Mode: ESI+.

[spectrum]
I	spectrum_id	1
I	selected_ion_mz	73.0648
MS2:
55.0545 Th / 100.0 (C4H7+); 73.0649 Th / 56.3 (precursor); 58.0416 Th / 4.2
Interpretation: Likely formula C4H8O ([M+H]+, ion C4H9O+). Class: Organooxygen compounds. Estimated probability 0.95. RT 981 s.
Chance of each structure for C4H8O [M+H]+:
  Butanone, CCC(C)=O 0.47
  2-methylpropanal, CC(C)C=O 0.11
  other 0.42

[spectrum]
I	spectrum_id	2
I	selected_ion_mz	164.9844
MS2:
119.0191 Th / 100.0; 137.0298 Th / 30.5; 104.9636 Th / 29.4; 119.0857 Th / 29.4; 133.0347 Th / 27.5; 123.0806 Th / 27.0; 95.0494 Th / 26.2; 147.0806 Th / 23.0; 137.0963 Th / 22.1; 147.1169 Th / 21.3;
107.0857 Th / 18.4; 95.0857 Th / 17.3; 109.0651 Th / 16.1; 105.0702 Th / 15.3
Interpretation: Neutral losses: C2H4O2 to 104.9636. RT 981 s.

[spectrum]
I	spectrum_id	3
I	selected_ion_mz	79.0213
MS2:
79.0213 Th / 100.0 (precursor); 63.9979 Th / 64.2; 61.0109 Th / 21.7 (C2H5S+); 62.0187 Th / 5.3
Interpretation: [M+H]+ of C2H6OS: Dimethyl sulfoxide, C[S+](C)[O-]. Estimated probability 0.90. RT 981 s.
Chance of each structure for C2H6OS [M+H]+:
  Dimethyl sulfoxide, C[S+](C)[O-] 0.90
  other 0.10

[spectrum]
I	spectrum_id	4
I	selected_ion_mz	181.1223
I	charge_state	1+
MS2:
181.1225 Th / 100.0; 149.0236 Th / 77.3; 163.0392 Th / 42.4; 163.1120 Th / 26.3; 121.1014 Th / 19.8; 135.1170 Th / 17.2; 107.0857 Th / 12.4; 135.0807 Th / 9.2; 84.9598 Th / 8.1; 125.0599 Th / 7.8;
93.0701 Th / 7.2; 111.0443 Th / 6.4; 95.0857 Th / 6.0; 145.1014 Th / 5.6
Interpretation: Ion formula C11H17O2+; adduct and structure open. RT 981 s.

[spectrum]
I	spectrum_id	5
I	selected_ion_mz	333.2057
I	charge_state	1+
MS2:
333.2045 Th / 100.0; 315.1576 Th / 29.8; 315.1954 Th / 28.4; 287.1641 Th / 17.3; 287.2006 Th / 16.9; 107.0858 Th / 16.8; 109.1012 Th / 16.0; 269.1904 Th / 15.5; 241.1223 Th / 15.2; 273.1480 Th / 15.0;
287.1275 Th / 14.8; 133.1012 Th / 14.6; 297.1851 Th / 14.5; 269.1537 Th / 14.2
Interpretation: Neutral losses: H2O to 315.1954, CH2O2 to 287.2006, C2H6O to 287.1641, CH2O2 + H2O to 269.1904. Small ions: 133.1012 C10H13+, 109.1012 C8H13+, 107.0858 C8H11+. RT 983 s.

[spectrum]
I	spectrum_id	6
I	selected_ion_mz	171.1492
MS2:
171.1494 Th / 100.0 (precursor); 89.0711 Th / 52.5 (C3H9N2O+); 72.0445 Th / 26.0 (C3H6NO+); 157.0181 Th / 15.1; 143.0858 Th / 10.4; 156.0936 Th / 8.1; 83.0856 Th / 6.3 (C6H11+)
Interpretation: Tentatively 3-Cyclohexyl-1,1-dimethylurea, CN(C)C(=O)NC1CCCCC1 or a related isomer (C9H18N2O, [M+H]+). Estimated probability 0.55. RT 984 s.
Chance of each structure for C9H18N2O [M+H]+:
  3-Cyclohexyl-1,1-dimethylurea, CN(C)C(=O)NC1CCCCC1 0.28
  other 0.72

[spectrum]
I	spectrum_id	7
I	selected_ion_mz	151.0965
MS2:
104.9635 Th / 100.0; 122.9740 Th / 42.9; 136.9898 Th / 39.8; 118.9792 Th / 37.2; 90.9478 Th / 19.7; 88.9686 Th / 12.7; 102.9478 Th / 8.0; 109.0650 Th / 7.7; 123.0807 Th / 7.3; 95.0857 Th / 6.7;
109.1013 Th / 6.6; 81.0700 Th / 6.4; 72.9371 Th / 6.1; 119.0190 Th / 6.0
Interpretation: Likely formula C6H14O4 ([M+H]+, ion C6H15O4+). Some main peaks are unassigned, so the spectrum may be mixed. RT 985 s.

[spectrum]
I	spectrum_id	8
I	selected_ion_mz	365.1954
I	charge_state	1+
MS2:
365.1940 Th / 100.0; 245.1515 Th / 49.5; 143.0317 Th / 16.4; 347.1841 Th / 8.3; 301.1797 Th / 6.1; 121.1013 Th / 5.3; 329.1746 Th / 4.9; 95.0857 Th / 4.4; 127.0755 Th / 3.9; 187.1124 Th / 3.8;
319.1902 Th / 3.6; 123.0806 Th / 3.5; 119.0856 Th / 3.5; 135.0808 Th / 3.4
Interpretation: Neutral losses: CH2O2 + H2O to 301.1797. Small ions: 135.0808 C9H11O+, 127.0755 C7H11O2+, 123.0806 C8H11O+, 121.1013 C9H13+, 119.0856 C9H11+, 95.0857 C7H11+. RT 986 s.

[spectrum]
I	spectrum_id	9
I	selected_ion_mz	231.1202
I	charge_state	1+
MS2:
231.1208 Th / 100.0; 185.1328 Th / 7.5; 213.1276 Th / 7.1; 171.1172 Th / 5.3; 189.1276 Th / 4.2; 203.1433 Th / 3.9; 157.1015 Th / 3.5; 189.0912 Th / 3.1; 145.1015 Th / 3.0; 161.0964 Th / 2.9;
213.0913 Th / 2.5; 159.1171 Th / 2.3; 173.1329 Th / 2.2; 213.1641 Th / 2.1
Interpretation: Small ions: 173.1329 C13H17+, 171.1172 C13H15+, 159.1171 C12H15+, 157.1015 C12H13+, 145.1015 C11H13+. RT 987 s.

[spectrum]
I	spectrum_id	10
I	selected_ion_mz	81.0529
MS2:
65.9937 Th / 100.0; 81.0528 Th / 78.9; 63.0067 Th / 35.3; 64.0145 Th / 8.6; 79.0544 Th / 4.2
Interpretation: Best ion formula, uncertain: C5H6N+. What was isolated is the M+1 isotope of that ion. RT 988 s.

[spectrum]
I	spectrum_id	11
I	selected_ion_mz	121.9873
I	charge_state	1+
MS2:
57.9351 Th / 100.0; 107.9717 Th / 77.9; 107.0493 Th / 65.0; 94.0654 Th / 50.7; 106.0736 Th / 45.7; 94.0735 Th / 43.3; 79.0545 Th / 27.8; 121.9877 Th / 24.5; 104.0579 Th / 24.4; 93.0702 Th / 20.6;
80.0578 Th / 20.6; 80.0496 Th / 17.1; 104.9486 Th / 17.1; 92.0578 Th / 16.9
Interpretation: Not annotated. RT 988 s.

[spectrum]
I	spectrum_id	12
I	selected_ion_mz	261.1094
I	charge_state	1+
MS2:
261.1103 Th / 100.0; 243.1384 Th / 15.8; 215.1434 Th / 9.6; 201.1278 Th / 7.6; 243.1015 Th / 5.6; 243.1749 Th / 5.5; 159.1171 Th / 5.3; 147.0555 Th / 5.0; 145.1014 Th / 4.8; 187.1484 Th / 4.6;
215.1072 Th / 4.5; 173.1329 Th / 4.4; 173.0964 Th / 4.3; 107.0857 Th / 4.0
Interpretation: Likely formula C13H18O4 ([M+Na]+, ion C13H18NaO4+). RT 988 s.

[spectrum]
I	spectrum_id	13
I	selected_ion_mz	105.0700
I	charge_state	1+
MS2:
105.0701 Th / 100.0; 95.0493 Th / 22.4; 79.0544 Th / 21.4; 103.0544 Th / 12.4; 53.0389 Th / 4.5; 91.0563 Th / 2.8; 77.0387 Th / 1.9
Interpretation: Ion formula C8H9+; adduct and structure open. RT 989 s.

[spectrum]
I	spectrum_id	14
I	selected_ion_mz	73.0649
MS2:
55.0545 Th / 100.0 (C4H7+); 73.0649 Th / 54.1 (precursor)
Interpretation: Likely formula C4H8O ([M+H]+, ion C4H9O+). Class: Organooxygen compounds. Estimated probability 0.95. RT 992 s.
Chance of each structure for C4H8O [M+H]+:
  Butanone, CCC(C)=O 0.47
  2-methylpropanal, CC(C)C=O 0.11
  other 0.42

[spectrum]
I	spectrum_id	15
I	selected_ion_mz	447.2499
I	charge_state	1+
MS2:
84.0810 Th / 100.0 (C5H10N+); 168.1386 Th / 85.8 (C10H18NO+ (piece *C1(NC(=O)CCCC)CCCC1)); 235.0980 Th / 63.7 (C14H11N4+ (piece *Cc1ccc(-c2ccccc2-c2nn[nH]n2)cc1)); 196.1336 Th / 20.2 (C11H18NO2+ (piece *C(=O)C1(NC(=O)CCCC)CCCC1)); 207.0919 Th / 17.5 (C14H11N2+); 429.2253 Th / 5.4; 267.1242 Th / 5.2 (C15H15N4O+)
Interpretation: Likely CCCCC(=O)NC1(C(=O)NCc2ccc(-c3ccccc3-c3nn[nH]n3)cc2)CCCC1 (C25H30N6O2, [M+H]+). Class: Benzene and substituted derivatives. Estimated probability 0.75. RT 992 s.
Chance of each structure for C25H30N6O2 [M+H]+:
  CCCCC(=O)NC1(C(=O)NCc2ccc(-c3ccccc3-c3nn[nH]n3)cc2)CCCC1 0.75
  other 0.25

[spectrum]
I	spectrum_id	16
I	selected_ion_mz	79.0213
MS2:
79.0213 Th / 100.0 (precursor); 63.9979 Th / 64.6; 61.0109 Th / 21.2 (C2H5S+); 62.0187 Th / 5.4
Interpretation: [M+H]+ of C2H6OS: Dimethyl sulfoxide, C[S+](C)[O-]. Estimated probability 0.90. RT 992 s.
Chance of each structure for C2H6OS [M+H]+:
  Dimethyl sulfoxide, C[S+](C)[O-] 0.90
  other 0.10

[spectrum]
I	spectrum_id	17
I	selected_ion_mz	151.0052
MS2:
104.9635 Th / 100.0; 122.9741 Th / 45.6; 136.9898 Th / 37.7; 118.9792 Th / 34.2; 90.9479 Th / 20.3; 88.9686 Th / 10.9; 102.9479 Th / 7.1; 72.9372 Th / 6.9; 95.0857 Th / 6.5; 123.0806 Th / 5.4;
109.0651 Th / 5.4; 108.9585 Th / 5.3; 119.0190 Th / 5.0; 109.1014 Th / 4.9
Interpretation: Likely inorganic or metal-containing ion. Estimated probability 0.80. RT 994 s.

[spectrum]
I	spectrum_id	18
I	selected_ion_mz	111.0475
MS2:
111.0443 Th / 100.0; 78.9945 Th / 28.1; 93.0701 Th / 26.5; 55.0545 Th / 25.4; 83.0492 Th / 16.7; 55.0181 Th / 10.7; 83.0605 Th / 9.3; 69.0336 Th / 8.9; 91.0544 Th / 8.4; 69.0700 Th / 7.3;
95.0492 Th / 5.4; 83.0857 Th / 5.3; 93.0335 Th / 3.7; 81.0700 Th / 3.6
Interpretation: Unassigned. RT 996 s.

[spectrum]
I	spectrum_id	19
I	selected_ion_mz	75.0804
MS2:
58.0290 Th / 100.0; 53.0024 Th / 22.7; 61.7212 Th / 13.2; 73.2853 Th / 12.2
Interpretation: Likely formula C4H10O ([M+H]+, ion C4H11O+). RT 997 s.

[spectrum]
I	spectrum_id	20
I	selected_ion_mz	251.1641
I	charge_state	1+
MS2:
251.1640 Th / 100.0 (precursor); 233.1538 Th / 40.9 (C15H21O2+); 205.1590 Th / 22.0 (C14H21O+); 233.1906 Th / 18.8; 191.1431 Th / 16.7 (C13H19O+); 163.1121 Th / 15.3 (C11H15O+); 149.1327 Th / 13.8 (C11H17+); 187.1485 Th / 13.4 (C14H19+); 233.1176 Th / 13.1; 219.0474 Th / 13.1;
109.1014 Th / 13.0 (C8H13+); 205.1227 Th / 12.7 (C13H17O2+); 107.0857 Th / 12.5 (C8H11+); 177.1277 Th / 12.2 (C12H17O+)
Interpretation: Likely formula C15H22O3 ([M+H]+, ion C15H23O3+). Estimated probability 0.87. RT 998 s.

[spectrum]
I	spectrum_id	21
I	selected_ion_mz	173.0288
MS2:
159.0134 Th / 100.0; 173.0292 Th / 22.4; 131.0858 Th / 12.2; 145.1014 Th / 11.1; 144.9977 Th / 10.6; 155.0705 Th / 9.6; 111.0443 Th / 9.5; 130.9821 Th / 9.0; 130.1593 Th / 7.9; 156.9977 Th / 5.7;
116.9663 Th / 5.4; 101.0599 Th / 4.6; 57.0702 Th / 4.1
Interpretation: Neutral losses: C2H4 to 144.9977. Small ions: 111.0443 C6H7O2+. RT 1000 s.

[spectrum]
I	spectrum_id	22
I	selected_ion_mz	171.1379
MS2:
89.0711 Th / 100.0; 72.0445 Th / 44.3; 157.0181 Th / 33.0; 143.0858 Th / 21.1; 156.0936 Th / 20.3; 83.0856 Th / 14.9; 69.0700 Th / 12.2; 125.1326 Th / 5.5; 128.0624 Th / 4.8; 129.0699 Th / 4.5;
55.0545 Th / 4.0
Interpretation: Likely formula C10H18O2 ([M+H]+, ion C10H19O2+). RT 1000 s.

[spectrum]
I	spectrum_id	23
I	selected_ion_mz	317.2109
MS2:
317.2114 Th / 100.0 (precursor); 299.1643 Th / 50.7; 271.1692 Th / 49.2 (C18H23O2+); 299.2010 Th / 46.1 (C20H27O2+); 257.1541 Th / 35.1 (C17H21O2+); 271.2060 Th / 24.7 (C19H27O+); 253.1590 Th / 23.9 (C18H21O+); 161.0965 Th / 21.1 (C11H13O+); 211.1484 Th / 18.9 (C16H19+); 145.1013 Th / 18.1 (C11H13+);
243.1378 Th / 17.4 (C16H19O2+); 281.1898 Th / 17.3 (C20H25O+); 175.1124 Th / 17.0 (C12H15O+); 107.0857 Th / 16.9 (C8H11+)
Interpretation: Ion formula C20H29O3+; adduct and structure open. Estimated probability 1.00. RT 1000 s.

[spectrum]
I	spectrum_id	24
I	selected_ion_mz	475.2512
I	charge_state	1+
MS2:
403.2306 Th / 100.0 (C18H36NaO8+); 475.2537 Th / 56.8 (precursor); 331.2093 Th / 15.1 (C15H32NaO6+)
Interpretation: Likely formula C21H40O10 ([M+Na]+, ion C21H40NaO10+). Estimated probability 0.81. RT 1001 s.

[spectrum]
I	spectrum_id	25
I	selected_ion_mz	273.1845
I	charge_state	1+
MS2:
273.1852 Th / 100.0 (precursor); 255.1386 Th / 26.7; 255.1744 Th / 25.4 (C18H23O+); 227.1434 Th / 16.2 (C16H19O+); 213.1641 Th / 15.4 (C16H21+); 144.0447 Th / 13.7; 213.1277 Th / 13.6 (C15H17O+); 227.1798 Th / 12.7 (C17H23+); 171.1171 Th / 11.8 (C13H15+); 185.1327 Th / 11.3 (C14H17+);
215.1434 Th / 9.9 (C15H19O+); 199.1486 Th / 9.2 (C15H19+); 119.0859 Th / 8.4 (C9H11+); 157.1011 Th / 8.2 (C12H13+)
Interpretation: Ion formula C18H25O2+; adduct and structure open. Estimated probability 1.00. RT 1001 s.

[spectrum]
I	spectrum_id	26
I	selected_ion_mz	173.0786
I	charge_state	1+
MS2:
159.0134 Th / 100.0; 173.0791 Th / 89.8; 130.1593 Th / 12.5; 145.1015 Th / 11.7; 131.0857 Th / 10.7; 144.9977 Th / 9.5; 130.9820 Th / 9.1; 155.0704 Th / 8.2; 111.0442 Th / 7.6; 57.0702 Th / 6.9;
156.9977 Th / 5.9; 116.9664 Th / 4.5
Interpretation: Best ion formula, uncertain: C6H14NaO4+. Another ion of the same compound would help confirm this. RT 1001 s.

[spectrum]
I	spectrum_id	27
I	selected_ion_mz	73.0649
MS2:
55.0545 Th / 100.0 (C4H7+); 73.0649 Th / 56.0 (precursor)
Interpretation: Likely formula C4H8O ([M+H]+, ion C4H9O+). Class: Organooxygen compounds. Estimated probability 0.95. RT 1002 s.
Chance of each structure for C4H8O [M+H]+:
  Butanone, CCC(C)=O 0.47
  2-methylpropanal, CC(C)C=O 0.11
  other 0.42

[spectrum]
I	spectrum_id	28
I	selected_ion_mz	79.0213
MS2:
79.0213 Th / 100.0 (precursor); 63.9979 Th / 62.9; 61.0109 Th / 20.4 (C2H5S+); 62.0187 Th / 5.2
Interpretation: [M+H]+ of C2H6OS: Dimethyl sulfoxide, C[S+](C)[O-]. Estimated probability 0.90. RT 1003 s.
Chance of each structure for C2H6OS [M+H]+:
  Dimethyl sulfoxide, C[S+](C)[O-] 0.90
  other 0.10

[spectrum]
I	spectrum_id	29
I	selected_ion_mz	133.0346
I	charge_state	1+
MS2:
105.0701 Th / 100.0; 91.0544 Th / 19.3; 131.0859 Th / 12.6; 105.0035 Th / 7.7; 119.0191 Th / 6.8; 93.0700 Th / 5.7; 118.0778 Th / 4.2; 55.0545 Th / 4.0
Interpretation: Reads as magnesium adduct ion (MgC3H9O4+). A better scan would help confirm this. Estimated probability 0.81. RT 1005 s.

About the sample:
MS platform: Q Exactive HF
Extract: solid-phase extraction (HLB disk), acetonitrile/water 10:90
Method: LC-HRMS Q Exactive HF, positive mode
Setting: river, Luxembourg monitoring
Material: river surface water
Dataset: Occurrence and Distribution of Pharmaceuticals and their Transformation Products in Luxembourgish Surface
